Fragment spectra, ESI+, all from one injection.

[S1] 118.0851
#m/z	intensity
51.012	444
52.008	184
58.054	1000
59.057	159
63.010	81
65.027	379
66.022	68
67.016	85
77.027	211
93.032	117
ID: Best ion formula, uncertain: C5H12NO2+. A better scan would help confirm this. Much of the strong signal is not assigned to this ion. Eluted at 0.8 min.

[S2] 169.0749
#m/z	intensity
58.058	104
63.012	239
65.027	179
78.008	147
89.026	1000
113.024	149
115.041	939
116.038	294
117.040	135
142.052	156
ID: Likely formula C11H8N2 ([M+H]+, ion C11H9N2+). A better scan would help confirm this. Estimated probability 0.91. Eluted at 1.1 min.
Candidates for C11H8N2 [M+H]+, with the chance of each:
  35% Norharman, c1ccc2c(c1)[nH]c1cnccc12
  4% 5-Carboline, c1ccc2c(c1)[nH]c1ccncc12
  4% Carboline, c1ccc2c(c1)[nH]c1ncccc12
  3% N#CC1C2=CC=NC2=CC2=CCC21
  54% not listed

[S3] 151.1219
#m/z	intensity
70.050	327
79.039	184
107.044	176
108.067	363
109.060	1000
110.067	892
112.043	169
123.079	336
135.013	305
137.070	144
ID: Best ion formula, uncertain: C9H15N2+. A better scan would help confirm this. Eluted at 0.8 min.

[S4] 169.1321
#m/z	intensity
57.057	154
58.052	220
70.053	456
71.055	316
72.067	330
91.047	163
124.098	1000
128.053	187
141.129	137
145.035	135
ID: Likely formula C9H16N2O ([M+H]+, ion C9H17N2O+). A better scan would help confirm this. Estimated probability 0.77. Eluted at 1.0 min.

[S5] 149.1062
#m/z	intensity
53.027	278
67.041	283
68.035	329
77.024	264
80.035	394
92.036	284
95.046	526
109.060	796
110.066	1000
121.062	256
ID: Best ion formula, uncertain: C9H13N2+. A better scan would help confirm this. Much of the strong signal is not assigned to this ion. Eluted at 0.8 min.

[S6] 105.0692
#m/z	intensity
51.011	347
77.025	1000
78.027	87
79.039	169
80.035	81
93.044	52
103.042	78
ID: Best ion formula, uncertain: C8H9+. A better scan would help confirm this. Much of the strong signal is not assigned to this ion. Eluted at 0.8 min.

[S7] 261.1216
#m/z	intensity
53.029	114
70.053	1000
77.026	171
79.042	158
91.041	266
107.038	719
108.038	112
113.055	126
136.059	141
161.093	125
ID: Tentatively cyclo(tyrosyl-prolyl), O=C1NC(Cc2ccc(O)cc2)C(=O)N2CCCC12 or a related isomer (C14H16N2O3, [M+H]+). A better scan would help confirm this. Estimated probability 0.53. Eluted at 1.0 min.
Candidates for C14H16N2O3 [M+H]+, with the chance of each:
  53% cyclo(tyrosyl-prolyl), O=C1NC(Cc2ccc(O)cc2)C(=O)N2CCCC12
  47% not listed

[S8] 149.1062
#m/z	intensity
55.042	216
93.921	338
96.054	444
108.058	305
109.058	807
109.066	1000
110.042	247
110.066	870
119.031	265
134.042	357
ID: Best ion formula, uncertain: C9H13N2+. A better scan would help confirm this. Eluted at 0.8 min.

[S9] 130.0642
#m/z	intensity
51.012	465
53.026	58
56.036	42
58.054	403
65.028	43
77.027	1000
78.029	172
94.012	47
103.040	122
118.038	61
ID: Best ion formula, uncertain: C9H8N+. Much of the strong signal is not assigned to this ion. Eluted at 1.0 min.

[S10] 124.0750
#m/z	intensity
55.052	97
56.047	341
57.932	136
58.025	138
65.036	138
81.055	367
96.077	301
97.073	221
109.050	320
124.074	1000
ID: Best ion formula, uncertain: C7H10NO+. Much of the strong signal is not assigned to this ion. Eluted at 0.7 min.

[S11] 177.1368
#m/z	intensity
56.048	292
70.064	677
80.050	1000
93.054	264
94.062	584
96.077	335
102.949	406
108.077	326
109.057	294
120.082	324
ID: Low-mass fragments fit 70.064 C4H8N+, 56.048 C3H6N+. Often a marker: 70.064 (proline immonium); isomers are possible. No formula scored well. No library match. Eluted at 0.7 min.

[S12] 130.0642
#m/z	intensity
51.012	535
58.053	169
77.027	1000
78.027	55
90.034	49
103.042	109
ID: Best ion formula, uncertain: C9H8N+. Estimated probability 0.53. Eluted at 1.0 min.
Candidates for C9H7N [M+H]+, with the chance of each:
  23% Quinoline, c1ccc2ncccc2c1
  77% not listed

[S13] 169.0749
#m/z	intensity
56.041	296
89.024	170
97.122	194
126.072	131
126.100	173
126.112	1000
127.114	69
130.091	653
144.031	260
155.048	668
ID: Composition C11H9N2+; not identified further. A better scan would help confirm this. Eluted at 1.1 min.

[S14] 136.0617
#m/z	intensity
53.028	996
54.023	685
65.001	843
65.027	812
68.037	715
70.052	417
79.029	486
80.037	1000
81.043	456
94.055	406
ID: Best ion formula, uncertain: C5H6N5+. Eluted at 1.2 min.

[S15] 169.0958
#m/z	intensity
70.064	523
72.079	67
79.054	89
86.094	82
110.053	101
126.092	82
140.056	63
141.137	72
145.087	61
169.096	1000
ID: Likely formula C8H12N2O2 ([M+H]+, ion C8H13N2O2+). Estimated probability 0.88. Eluted at 0.7 min.

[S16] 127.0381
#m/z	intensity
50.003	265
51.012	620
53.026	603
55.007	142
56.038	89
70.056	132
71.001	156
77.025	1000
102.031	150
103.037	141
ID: Composition C6H7O3+; not identified further. A better scan would help confirm this. Much of the strong signal is not assigned to this ion. Eluted at 0.9 min.

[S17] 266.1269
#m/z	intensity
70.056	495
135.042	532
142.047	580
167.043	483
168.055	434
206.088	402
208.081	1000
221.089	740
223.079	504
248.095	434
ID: Best ion formula, uncertain: C16H16N3O+. This ion alone may not settle the call. Eluted at 1.1 min.

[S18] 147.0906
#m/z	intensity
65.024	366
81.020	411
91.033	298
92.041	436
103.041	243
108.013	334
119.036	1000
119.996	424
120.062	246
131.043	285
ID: Best ion formula, uncertain: C9H11N2+. A better scan would help confirm this. Eluted at 1.0 min.

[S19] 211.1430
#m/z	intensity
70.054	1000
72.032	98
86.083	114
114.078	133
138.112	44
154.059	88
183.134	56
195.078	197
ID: Likely formula C11H18N2O2 ([M+H]+, ion C11H19N2O2+). A better scan would help confirm this. Estimated probability 0.81. Eluted at 1.1 min.

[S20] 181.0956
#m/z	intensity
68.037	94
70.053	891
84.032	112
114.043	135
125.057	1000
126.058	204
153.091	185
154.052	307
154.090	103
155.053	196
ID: Composition C9H13N2O2+; not identified further. A better scan would help confirm this. Eluted at 1.1 min.

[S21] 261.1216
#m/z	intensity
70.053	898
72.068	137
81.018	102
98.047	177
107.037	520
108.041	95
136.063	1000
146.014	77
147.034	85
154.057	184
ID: Tentatively cyclo(tyrosyl-prolyl), O=C1NC(Cc2ccc(O)cc2)C(=O)N2CCCC12 or a related isomer (C14H16N2O3, [M+H]+). A better scan would help confirm this. Estimated probability 0.53. Eluted at 1.0 min.
Candidates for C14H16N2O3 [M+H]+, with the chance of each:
  53% cyclo(tyrosyl-prolyl), O=C1NC(Cc2ccc(O)cc2)C(=O)N2CCCC12
  47% not listed

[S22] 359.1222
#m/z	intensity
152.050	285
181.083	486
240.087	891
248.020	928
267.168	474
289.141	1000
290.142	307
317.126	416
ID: Best ion formula, uncertain: C22H16N4Na+. This ion alone may not settle the call. Eluted at 1.2 min.

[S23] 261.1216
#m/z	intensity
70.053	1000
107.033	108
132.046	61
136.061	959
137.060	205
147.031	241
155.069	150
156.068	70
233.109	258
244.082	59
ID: Tentatively cyclo(tyrosyl-prolyl), O=C1NC(Cc2ccc(O)cc2)C(=O)N2CCCC12 or a related isomer (C14H16N2O3, [M+H]+). A better scan would help confirm this. Estimated probability 0.52. Eluted at 1.0 min.
Candidates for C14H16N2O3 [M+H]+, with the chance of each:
  52% cyclo(tyrosyl-prolyl), O=C1NC(Cc2ccc(O)cc2)C(=O)N2CCCC12
  48% not listed

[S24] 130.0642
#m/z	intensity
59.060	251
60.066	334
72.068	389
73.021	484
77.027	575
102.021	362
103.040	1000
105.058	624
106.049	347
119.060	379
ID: Composition C9H8N+; not identified further. A better scan would help confirm this. Eluted at 1.0 min.

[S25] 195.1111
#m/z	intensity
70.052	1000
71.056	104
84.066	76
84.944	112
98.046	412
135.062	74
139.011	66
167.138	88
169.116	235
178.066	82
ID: Likely formula C10H14N2O2 ([M+H]+, ion C10H15N2O2+). A better scan would help confirm this. Estimated probability 0.78. Eluted at 0.9 min.
Candidates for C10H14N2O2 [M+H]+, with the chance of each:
  28% O=C1C2CCCN2C(=O)C2CCCN12
  72% not listed

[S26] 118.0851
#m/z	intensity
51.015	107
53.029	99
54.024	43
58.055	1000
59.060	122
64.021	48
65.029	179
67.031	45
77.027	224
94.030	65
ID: Best ion formula, uncertain: C5H12NO2+. A better scan would help confirm this. Much of the strong signal is not assigned to this ion. Eluted at 0.8 min.

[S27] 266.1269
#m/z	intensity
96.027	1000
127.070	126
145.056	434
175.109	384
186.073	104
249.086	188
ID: Best ion formula, uncertain: C16H16N3O+. This ion alone may not settle the call. Eluted at 1.1 min.

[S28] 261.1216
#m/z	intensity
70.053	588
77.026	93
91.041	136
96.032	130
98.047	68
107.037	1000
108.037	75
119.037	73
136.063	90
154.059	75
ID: Tentatively cyclo(tyrosyl-prolyl), O=C1NC(Cc2ccc(O)cc2)C(=O)N2CCCC12 or a related isomer (C14H16N2O3, [M+H]+). A better scan would help confirm this. Estimated probability 0.53. Eluted at 1.0 min.
Candidates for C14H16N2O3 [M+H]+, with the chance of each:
  53% cyclo(tyrosyl-prolyl), O=C1NC(Cc2ccc(O)cc2)C(=O)N2CCCC12
  47% not listed

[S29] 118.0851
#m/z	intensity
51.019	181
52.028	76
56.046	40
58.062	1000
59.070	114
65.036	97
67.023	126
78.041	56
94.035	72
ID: Best ion formula, uncertain: C5H12NO2+. Much of the strong signal is not assigned to this ion. Eluted at 0.7 min.

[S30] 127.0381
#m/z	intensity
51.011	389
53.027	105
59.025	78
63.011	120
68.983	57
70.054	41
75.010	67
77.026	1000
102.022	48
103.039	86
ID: Best ion formula, uncertain: C6H7O3+. A better scan would help confirm this. Much of the strong signal is not assigned to this ion. Eluted at 0.9 min.

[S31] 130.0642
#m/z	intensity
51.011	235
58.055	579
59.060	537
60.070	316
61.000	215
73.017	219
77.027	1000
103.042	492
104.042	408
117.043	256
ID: Composition C9H8N+; not identified further. A better scan would help confirm this. Eluted at 1.0 min.

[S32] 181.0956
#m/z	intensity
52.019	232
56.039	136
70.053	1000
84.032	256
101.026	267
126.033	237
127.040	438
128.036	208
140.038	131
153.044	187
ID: Composition C9H13N2O2+; not identified further. A better scan would help confirm this. Estimated probability 0.96. Eluted at 1.1 min.

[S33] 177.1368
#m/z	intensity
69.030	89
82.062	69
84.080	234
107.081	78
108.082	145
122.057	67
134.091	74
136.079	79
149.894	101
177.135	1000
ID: Low-mass fragments fit 84.080 C5H10N+. Often a marker: 84.080 (lysine or pipecolate immonium); isomers are possible. No formula scored well. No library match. Eluted at 0.7 min.

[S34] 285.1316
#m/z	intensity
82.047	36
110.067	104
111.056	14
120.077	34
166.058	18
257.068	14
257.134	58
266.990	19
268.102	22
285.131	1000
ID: Composition C15H17N4O2+; not identified further. A better scan would help confirm this. Eluted at 0.7 min.

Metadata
Organism or sample type: Antarctic bacteria
Instrument: Agilent QTOF
Study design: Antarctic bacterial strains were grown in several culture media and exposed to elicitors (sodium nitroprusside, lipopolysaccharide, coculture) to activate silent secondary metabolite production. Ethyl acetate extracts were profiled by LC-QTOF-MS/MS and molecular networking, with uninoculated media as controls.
Medium: GYA
Treatment: untreated control
Title: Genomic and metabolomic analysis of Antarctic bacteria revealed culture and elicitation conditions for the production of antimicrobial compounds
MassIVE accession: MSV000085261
